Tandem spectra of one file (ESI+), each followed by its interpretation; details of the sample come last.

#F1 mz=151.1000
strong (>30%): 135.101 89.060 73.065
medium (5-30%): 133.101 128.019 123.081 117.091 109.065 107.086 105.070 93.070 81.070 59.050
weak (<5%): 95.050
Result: By mass alone: 123.081 C8H11O+, 107.086 C8H11+, 105.070 C8H9+, 93.070 C7H9+, 81.070 C6H9+. tR 454 s.

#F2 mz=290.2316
strong (>30%): 209.154 [C13H21O2+ (C2H11NO2 lost)] 139.038 123.044 [C7H7O2+ (C8H25NO2 lost)] 109.101 [C8H13+ (C7H19NO4 lost)]
medium (5-30%): 230.890 227.164 [C13H23O3+ (C2H9NO lost)] 207.065 179.069 165.054 147.044 127.112 [C8H15O+ (C7H17NO3 lost)] 123.080 [C8H11O+ (C7H21NO3 lost)] 122.068 99.044 [C5H7O2+ (C10H25NO2 lost)]
Result: Tentative composition C15H32NO4+. tR 455 s.

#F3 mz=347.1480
strong (>30%): 211.075 [C14H11O2+ (C5H12O4 lost)]
medium (5-30%): 275.106 [C19H15O2+ (H8O4 lost)] 257.096 [C19H13O+ (H10O5 lost)] 253.086 [C16H13O3+ (C3H10O3 lost)] 251.107 [C17H15O2+ (C2H8O4 lost)] 225.091 [C15H13O2+ (C4H10O4 lost)] 212.079 209.116 [C12H17O3+ (C7H6O3 lost)] 151.039 [C8H7O3+ (C11H16O3 lost)] 137.060 [C8H9O2+] 123.044 [C7H7O2+] 98.985
weak (<5%): 128.075 60.045
Result: C19H23O6+; most likely C19H22O6 as [M+H]+. No structure assigned. tR 459 s.
Possible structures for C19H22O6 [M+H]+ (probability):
  Oc1ccc2cc1-c1cc(ccc1O)CC(O)C(O)CC(O)C(O)C2 0.48
  Oc1ccc2cc1-c1cc(ccc1O)CC(O)C(O)C(O)CC(O)C2 0.08
  not listed 0.44

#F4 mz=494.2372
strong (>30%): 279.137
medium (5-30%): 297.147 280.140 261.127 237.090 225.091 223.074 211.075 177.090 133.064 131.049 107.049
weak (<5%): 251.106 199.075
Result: C25H36NO9+; most likely C25H32O9 as [M+NH4]+. No structure assigned. Much of the strong signal is not assigned to this ion. tR 459 s.

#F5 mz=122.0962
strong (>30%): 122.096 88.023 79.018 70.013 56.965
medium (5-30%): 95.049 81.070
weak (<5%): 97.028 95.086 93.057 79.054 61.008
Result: Tentative composition C8H12N+. This scan alone may not settle the call. Much of the strong signal is not assigned to this ion. tR 464 s.

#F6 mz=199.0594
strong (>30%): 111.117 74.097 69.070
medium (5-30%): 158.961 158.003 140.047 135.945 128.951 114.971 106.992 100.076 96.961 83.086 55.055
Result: C9H11O5+; most likely C9H10O5 as [M+H]+. No structure assigned. Much of the strong signal is not assigned to this ion. tR 466 s.

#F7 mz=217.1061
strong (>30%): 217.105 [C10H17O5+ (precursor)] 173.080 [C8H13O4+ (C2H4O lost)] 155.070 [C8H11O3+ (C2H6O2 lost)] 111.117 [C8H15+ (C2H2O5 lost)] 111.044 [C6H7O2+ (C4H10O3 lost)] 69.070 [C5H9+ (C5H8O5 lost)]
medium (5-30%): 101.060 [C5H9O2+ (C5H8O3 lost)] 89.060 [C4H9O2+ (C6H8O3 lost)] 83.050 [C5H7O+ (C5H10O4 lost)] 55.055 [C4H7+ (C6H10O5 lost)]
weak (<5%): 129.070 129.055 [C6H9O3+ (C4H8O2 lost)] 95.086 [C7H11+ (C3H6O5 lost)] 67.055 [C5H7+ (C5H10O5 lost)]
Result: C10H17O5+; most likely C10H16O5 as [M+H]+. No structure assigned. tR 467 s.
Possible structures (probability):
  Lactone G (AA-DEG), O=C1CCCCC(=O)OCCOCCO1 as [M+H]+ 0.30
  bis(2-hydroxyethyl) hexanedioate, O=C(CCCCC(=O)OCCO)OCCO as [M+H-H2O]+ 0.10
  6-[2-(2-hydroxyethoxy)ethoxy]-6-oxohexanoic acid, O=C(O)CCCCC(=O)OCCOCCO as [M+H-H2O]+ 0.03
  not listed 0.57

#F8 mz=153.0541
strong (>30%): 153.054 [C8H9O3+ (precursor)] 125.060 [C7H9O2+ (CO lost)] 111.044 [C6H7O2+ (C2H2O lost)] 89.060 73.065
medium (5-30%): 135.101 117.091 110.036 107.086 95.049 [C6H7O+ (C2H2O2 lost)] 93.070 93.034 [C6H5O+ (C2H4O2 lost)] 65.039 [C5H5+ (C3H4O3 lost)] 59.050
Result: Tentatively Vanillin, COc1cc(C=O)ccc1O or a related isomer (C8H8O3, [M+H]+). tR 467 s.
Possible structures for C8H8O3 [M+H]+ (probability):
  Vanillin, COc1cc(C=O)ccc1O 0.35
  5-methoxy-6-oxocyclohexa-1,3-diene-1-carbaldehyde, COC1C=CC=C(C=O)C1=O 0.07
  not listed 0.58

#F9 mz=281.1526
strong (>30%): 187.111 [C13H15O+ (C6H6O lost)] 147.080 [C10H11O+ (C9H10O lost)] 133.064 [C9H9O+ (C10H12O lost)] 107.049 [C7H7O+ (C12H14O lost)]
medium (5-30%): 227.127 161.096 [C11H13O+ (C8H8O lost)] 150.026 149.023 145.064 [C10H9O+ (C9H12O lost)] 121.065 [C8H9O+ (C11H12O lost)]
weak (<5%): 245.138 171.101 134.068 108.053
Result: Tentative composition C19H21O2+. This spectrum alone may not be enough to confirm it. tR 467 s.

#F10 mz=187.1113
strong (>30%): 187.111 [C13H15O+ (precursor)]
medium (5-30%): 145.065 [C10H9O+ (C3H6 lost)] 133.065 [C9H9O+ (C4H6 lost)] 111.080 [C7H11O+ (C6H4 lost)] 109.101 93.070 [C7H9+ (C6H6O lost)] 67.055 [C5H7+ (C8H8O lost)]
weak (<5%): 163.940 159.080 [C11H11O+ (C2H4 lost)] 125.096 119.975 107.085 [C8H11+ (C5H4O lost)] 95.086 [C7H11+ (C6H4O lost)] 81.070 [C6H9+ (C7H6O lost)]
Result: Tentative composition C13H15O+. tR 468 s.

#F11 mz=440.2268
strong (>30%): 167.070 [C9H11O3+]
medium (5-30%): 233.117 [C14H17O3+] 193.086 [C11H13O3+] 181.086 [C10H13O3+] 163.075 [C10H11O2+] 161.060 [C10H9O2+]
weak (<5%): 355.152 323.127 [C20H19O4+ (C2H15NO4 lost)] 250.116 168.074 151.075 [C9H11O2+] 133.065 121.029 107.049
Result: [M+NH4]+ of C22H30O8; best candidate, uncertain: 5,5'-Dimethoxysecoisolariciresinol, COc1cc(CC(CO)C(CO)Cc2cc(OC)c(O)c(OC)c2)cc(OC)c1O. Class: Dibenzylbutane lignans. tR 468 s.
Possible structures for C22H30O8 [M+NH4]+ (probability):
  5,5'-Dimethoxysecoisolariciresinol, COc1cc(CC(CO)C(CO)Cc2cc(OC)c(O)c(OC)c2)cc(OC)c1O 0.53
  not listed 0.47

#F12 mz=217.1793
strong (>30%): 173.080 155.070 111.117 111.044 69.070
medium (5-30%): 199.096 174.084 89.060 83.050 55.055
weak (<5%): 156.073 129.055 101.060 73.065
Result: C12H25O3+; most likely C12H24O3 as [M+H]+. No structure assigned. tR 470 s.

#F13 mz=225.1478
strong (>30%): 207.137 [C13H19O2+ (H2O lost)] 150.026 149.023 73.065 [C4H9O+ (C9H12O2 lost)]
medium (5-30%): 189.128 [C13H17O+ (2 H2O lost)] 178.058 151.028 149.096 [C10H13O+ (C3H8O2 lost)] 147.117 [C11H15+ (C2H6O3 lost)] 137.096 [C9H13O+ (C4H8O2 lost)] 105.034 [C7H5O+ (C6H16O2 lost)] 99.044 [C5H7O2+ (C8H14O lost)] 89.060 81.070 [C6H9+ (C7H12O3 lost)]
Result: C13H21O3+; most likely C13H20O3 as [M+H]+. No structure assigned. tR 472 s.

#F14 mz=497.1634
strong (>30%): 107.049 [C7H7O+]
medium (5-30%): 281.153 [C19H21O2+] 188.115 187.111 [C13H15O+] 151.039 [C8H7O3+] 147.080 [C10H11O+] 133.064 [C9H9O+] 108.052
weak (<5%): 185.080 161.096 [C11H13O+] 134.068 121.065
Result: C23H29O12+; most likely C23H28O12 as [M+H]+. No structure assigned. Class: Tannins. This scan alone may not settle the call. tR 474 s.
Possible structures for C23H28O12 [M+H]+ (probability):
  COc1cc(C(=O)OCC2OC(Oc3cc(OC)c(OC)c(OC)c3)C(O)C(O)C2O)ccc1O 0.11
  not listed 0.89

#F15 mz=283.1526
strong (>30%): 283.150 133.065 [C9H9O+ (C6H14O4 lost)] 107.049 [C7H7O+ (C8H16O4 lost)] 99.044 [C5H7O2+ (C10H16O3 lost)]
medium (5-30%): 188.114 183.101 [C10H15O3+ (C5H8O2 lost)] 165.091 [C10H13O2+ (C5H10O3 lost)] 161.096 [C11H13O+ (C4H10O4 lost)] 147.080 [C10H11O+ (C5H12O4 lost)] 134.068 123.081 [C8H11O+ (C7H12O4 lost)] 108.052 95.086 [C7H11+ (C8H12O5 lost)] 71.050 [C4H7O+]
Result: C15H23O5+; most likely C15H22O5 as [M+H]+. No structure assigned. This scan alone may not settle the call. tR 474 s.
Possible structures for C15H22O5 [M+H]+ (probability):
  artemisinin, CC1CCC2C(C)C(=O)OC3OC4(C)CCC1C32OO4 0.41
  CCC1C(=O)OC2OC3(C)CCC4CCCC1C42OO3 0.09
  CC1CCC2C(C)C(=O)OC23C2OOC(C)(CCC13)O2 0.08
  CC1CCC2C(C)C(=O)OC3OC4CC1C32OC4(C)O 0.08
  CC1CCC2CC(=O)OC3(C)OC4(C)CCC1C23OO4 0.03
  not listed 0.31

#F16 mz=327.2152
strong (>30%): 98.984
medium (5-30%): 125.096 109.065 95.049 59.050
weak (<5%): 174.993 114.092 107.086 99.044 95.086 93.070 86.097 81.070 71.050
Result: Tentative composition C18H31O5+. This ion alone may not settle the call. Much of the strong signal is not assigned to this ion. tR 475 s.

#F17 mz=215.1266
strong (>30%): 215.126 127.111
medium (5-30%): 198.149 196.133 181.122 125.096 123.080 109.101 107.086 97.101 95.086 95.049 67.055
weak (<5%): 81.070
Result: Formula candidates: C11H19O4+ (85% of fragment height). If C11H19O4+: fragments: 127.111 C8H15O+, 125.096 C8H13O+, 123.080 C8H11O+, 109.101 C8H13+, 107.086 C8H11+, 97.101 C7H13+, 95.086 C7H11+, 95.049 C6H7O+, 81.070 C6H9+, 67.055 C5H7+. tR 476 s.

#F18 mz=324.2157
strong (>30%): 270.975 181.049 [C9H9O4+ (C9H21N lost)] 149.023 [C8H5O3+ (C10H25NO lost)] 86.097 [C5H12N+]
medium (5-30%): 271.976 233.165 161.096 [C11H13O+ (C7H17NO3 lost)] 135.080 [C9H11O+ (C9H19NO3 lost)] 133.101 [C10H13+ (C8H17NO4 lost)] 123.080 [C8H11O+] 109.101 [C8H13+] 101.060 [C5H9O2+] 99.044 [C5H7O2+] 91.055 [C7H7+]
Result: Tentative composition C18H30NO4+. Class: Benzene and substituted derivatives. tR 478 s.

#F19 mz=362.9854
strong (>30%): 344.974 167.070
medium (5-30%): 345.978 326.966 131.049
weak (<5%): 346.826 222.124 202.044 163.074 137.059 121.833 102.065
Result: Formula candidates: C16H12BrO5+ (65% of fragment height). Precursor loses H2O to 344.974, 2 H2O to 326.966. tR 483 s.

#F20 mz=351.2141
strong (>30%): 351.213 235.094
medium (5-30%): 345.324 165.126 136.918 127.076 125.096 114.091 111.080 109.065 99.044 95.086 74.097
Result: By mass alone: 127.076 C7H11O2+, 99.044 C5H7O2+, 95.086 C7H11+, 74.097 C4H12N+. tR 483 s.

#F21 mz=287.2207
strong (>30%): 119.085 [C9H11+ (C7H20O4 lost)] 111.117 [C8H15+ (C8H16O4 lost)] 99.044 [C5H7O2+ (C11H24O2 lost)] 69.070 [C5H9+]
medium (5-30%): 271.116 268.979 268.264 183.101 135.080 [C9H11O+ (C7H20O3 lost)] 127.075 [C7H11O2+ (C9H20O2 lost)] 107.049 [C7H7O+ (C9H24O3 lost)] 106.087 98.984 88.076
Result: [M+H]+ of C16H30O4, probably 2,2,4-Trimethyl-1,3-pentadienol diisobutyrate, CC(C)C(=O)OCC(C)(C)C(OC(=O)C(C)C)C(C)C. Class: Carboxylic acids and derivatives. tR 485 s.
Possible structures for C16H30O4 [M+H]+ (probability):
  2,2,4-Trimethyl-1,3-pentadienol diisobutyrate, CC(C)C(=O)OCC(C)(C)C(OC(=O)C(C)C)C(C)C 0.78
  not listed 0.22

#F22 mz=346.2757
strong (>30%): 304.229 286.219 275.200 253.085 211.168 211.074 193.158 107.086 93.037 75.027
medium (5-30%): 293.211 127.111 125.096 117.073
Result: Precursor loses C3H6 to 304.229. By mass alone: 107.086 C8H11+. tR 486 s.

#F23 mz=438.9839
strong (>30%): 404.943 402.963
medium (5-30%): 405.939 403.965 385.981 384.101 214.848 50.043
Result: Reads as inorganic or metal-containing ion. tR 487 s.

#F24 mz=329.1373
strong (>30%): 211.075 [C14H11O2+ (C5H10O3 lost)] 98.984 91.055 [C7H7+]
medium (5-30%): 268.263 253.087 [C16H13O3+ (C3H8O2 lost)] 212.079 149.023 [C8H5O3+ (C11H16O2 lost)] 75.027
weak (<5%): 195.101 [C11H15O3+ (C8H6O2 lost)] 155.107 125.097 123.081 [C8H11O+] 114.092 93.037
Result: C19H21O5+; most likely C19H20O5 as [M+H]+. No structure assigned. tR 487 s.

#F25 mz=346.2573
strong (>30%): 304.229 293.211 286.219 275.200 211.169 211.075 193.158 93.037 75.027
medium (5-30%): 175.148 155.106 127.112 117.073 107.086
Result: By mass alone: 107.086 C8H11+. tR 487 s.

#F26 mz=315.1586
strong (>30%): 279.138 [C19H19O2+ (2 H2O lost)] 237.090 [C16H13O2+ (C3H10O2 lost)] 225.090 [C15H13O2+ (C4H10O2 lost)] 211.075 [C14H11O2+ (C5H12O2 lost)] 133.065 [C9H9O+ (C10H14O3 lost)] 92.058 91.055 [C7H7+]
medium (5-30%): 206.941 199.075 [C13H11O2+ (C6H12O2 lost)] 159.982 150.026 149.023 [C8H5O3+ (C11H18O lost)] 131.049 [C9H7O+ (C10H16O3 lost)] 107.049 [C7H7O+]
Result: Tentatively Oc1ccc2cc1Oc1ccc(cc1)CCC(O)CC(O)CC2 or a related isomer (C19H22O4, [M+H]+). tR 488 s.
Possible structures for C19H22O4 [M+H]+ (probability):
  Oc1ccc2cc1Oc1ccc(cc1)CCC(O)CC(O)CC2 0.22
  Oc1ccc2cc1Oc1ccc(cc1)C(O)CC(O)CCCC2 0.05
  not listed 0.73

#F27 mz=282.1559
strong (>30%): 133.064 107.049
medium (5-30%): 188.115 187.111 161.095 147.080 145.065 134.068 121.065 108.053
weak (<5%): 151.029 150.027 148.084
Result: No annotation. tR 490 s.

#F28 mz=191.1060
strong (>30%): 191.107 [C12H15O2+ (precursor)] 150.026 149.023 145.101 [C11H13+ (CH2O2 lost)] 119.049 [C8H7O+ (C4H8O lost)] 59.050 [C3H7O+ (C9H8O lost)]
medium (5-30%): 133.101 [C10H13+ (C2H2O2 lost)] 131.085 [C10H11+ (C2H4O2 lost)] 128.020 109.101 [C8H13+ (C4H2O2 lost)] 109.065 [C7H9O+ (C5H6O lost)] 101.060 [C5H9O2+ (C7H6 lost)] 73.065 [C4H9O+ (C8H6O lost)] 57.071 [C4H9+ (C8H6O2 lost)]
Result: The ion is C12H15O2+. tR 492 s.

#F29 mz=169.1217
strong (>30%): 133.101 [C10H13+ (2 H2O lost)] 128.951 107.086 [C8H11+ (C2H6O2 lost)] 93.070 [C7H9+ (C3H8O2 lost)]
medium (5-30%): 169.122 [C10H17O2+ (precursor)] 151.111 [C10H15O+ (H2O lost)] 123.117 [C9H15+ (CH2O2 lost)] 123.080 [C8H11O+ (C2H6O lost)] 114.971 109.101 [C8H13+ (C2H4O2 lost)] 109.065 [C7H9O+ (C3H8O lost)] 96.961 95.086 [C7H11+ (C3H6O2 lost)] 81.070 [C6H9+ (C4H8O2 lost)]
Result: C10H17O2+; most likely C10H16O2 as [M+H]+. No structure assigned. tR 493 s.

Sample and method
Organisms in the study include: Bacteria, Fungi
Acquired on: Q Exactive Plus
This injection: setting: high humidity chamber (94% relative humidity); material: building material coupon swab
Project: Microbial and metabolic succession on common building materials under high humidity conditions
